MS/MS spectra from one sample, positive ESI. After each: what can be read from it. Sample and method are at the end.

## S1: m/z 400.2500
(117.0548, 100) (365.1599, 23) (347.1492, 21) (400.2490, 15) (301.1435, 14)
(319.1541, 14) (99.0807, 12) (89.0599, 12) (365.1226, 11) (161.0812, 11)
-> Fragments with one fitting formula: 161.0812 C7H13O4+, 117.0548 C5H9O3+, 99.0807 C6H11O+, 89.0599 C4H9O2+. Formula: undetermined. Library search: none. RT = 5.0 min

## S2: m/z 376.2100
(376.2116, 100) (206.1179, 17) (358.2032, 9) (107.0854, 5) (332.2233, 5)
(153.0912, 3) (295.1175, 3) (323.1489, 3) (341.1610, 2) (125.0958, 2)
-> Fragments with one fitting formula: 153.0912 C9H13O2+, 125.0958 C8H13O+, 107.0854 C8H11+. Formula: undetermined. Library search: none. RT = 5.0 min

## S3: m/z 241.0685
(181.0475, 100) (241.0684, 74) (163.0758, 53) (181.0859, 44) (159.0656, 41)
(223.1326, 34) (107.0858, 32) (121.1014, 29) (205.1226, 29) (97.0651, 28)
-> Mass differences fit C2H4O2 to 181.0475. Tentatively triacetin, CC(=O)OCC(COC(C)=O)OC(C)=O or a related isomer (C9H14O6, [M+Na]+). RT = 5.0 min

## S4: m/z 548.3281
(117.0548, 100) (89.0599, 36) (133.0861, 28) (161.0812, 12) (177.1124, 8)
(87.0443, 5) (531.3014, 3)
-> [M+NH4]+ of C23H46O13, probably COC(=O)COCCOCCOCCOCCOCCOCCOCCOCCOCCOCCO. Class: Carboxylic acids and derivatives. RT = 4.9 min.
Structure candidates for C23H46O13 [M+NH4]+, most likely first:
- 73% COC(=O)COCCOCCOCCOCCOCCOCCOCCOCCOCCOCCO
- 4% O=C(O)CCOCCOCCOCCOCCOCCOCCOCCOCCOCCOCCO
- 23% something else

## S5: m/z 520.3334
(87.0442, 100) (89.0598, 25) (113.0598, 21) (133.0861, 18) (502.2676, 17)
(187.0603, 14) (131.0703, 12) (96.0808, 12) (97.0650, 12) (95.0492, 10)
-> Tentatively undecaethylene glycol, OCCOCCOCCOCCOCCOCCOCCOCCOCCOCCOCCO (C22H46O12, [M+NH4]+). Class: Organooxygen compounds. RT = 4.9 min.
Structure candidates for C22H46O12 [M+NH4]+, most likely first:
- 67% undecaethylene glycol, OCCOCCOCCOCCOCCOCCOCCOCCOCCOCCOCCO
- 33% something else

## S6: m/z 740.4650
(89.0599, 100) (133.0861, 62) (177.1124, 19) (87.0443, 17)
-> [M+NH4]+ of C32H66O17, probably HO-PEG16-OH, OCCOCCOCCOCCOCCOCCOCCOCCOCCOCCOCCOCCOCCOCCOCCOCCO. Class: Organooxygen compounds. RT = 5.0 min.
Structure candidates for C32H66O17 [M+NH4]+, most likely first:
- 84% HO-PEG16-OH, OCCOCCOCCOCCOCCOCCOCCOCCOCCOCCOCCOCCOCCOCCOCCOCCO
- 16% something else

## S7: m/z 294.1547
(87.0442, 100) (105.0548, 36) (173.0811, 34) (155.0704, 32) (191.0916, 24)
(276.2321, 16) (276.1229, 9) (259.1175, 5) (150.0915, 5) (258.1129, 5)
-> Tentatively 3R-[3R-(3R-Hydroxybutyryloxy)-butyryloxy)buteric acid, CC(O)CC(=O)OC(C)CC(=O)OC(C)CC(=O)O (C12H20O7, [M+NH4]+). RT = 5.0 min.
Structure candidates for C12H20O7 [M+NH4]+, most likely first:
- 70% 3R-[3R-(3R-Hydroxybutyryloxy)-butyryloxy)buteric acid, CC(O)CC(=O)OC(C)CC(=O)OC(C)CC(=O)O
- 30% something else

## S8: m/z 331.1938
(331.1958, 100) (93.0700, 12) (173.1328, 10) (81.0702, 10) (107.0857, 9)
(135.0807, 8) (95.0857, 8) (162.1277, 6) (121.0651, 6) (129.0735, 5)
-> Fragments with one fitting formula: 173.1328 C13H17+, 107.0857 C8H11+, 95.0857 C7H11+, 93.0700 C7H9+, 81.0702 C6H9+. Candidate ion formulas, none certain: C20H28ClN2+, score 0.38; C17H31O4S+, score 0.26. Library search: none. RT = 5.0 min

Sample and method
Source given for the study: environmental samples
Mass spectrometer: Q Exactive
Study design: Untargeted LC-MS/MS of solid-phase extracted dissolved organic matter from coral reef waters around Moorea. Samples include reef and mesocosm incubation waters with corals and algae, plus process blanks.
Setting: coral reef, Moorea
Material: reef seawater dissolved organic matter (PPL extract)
Extract: solid-phase extraction (PPL)
Dataset: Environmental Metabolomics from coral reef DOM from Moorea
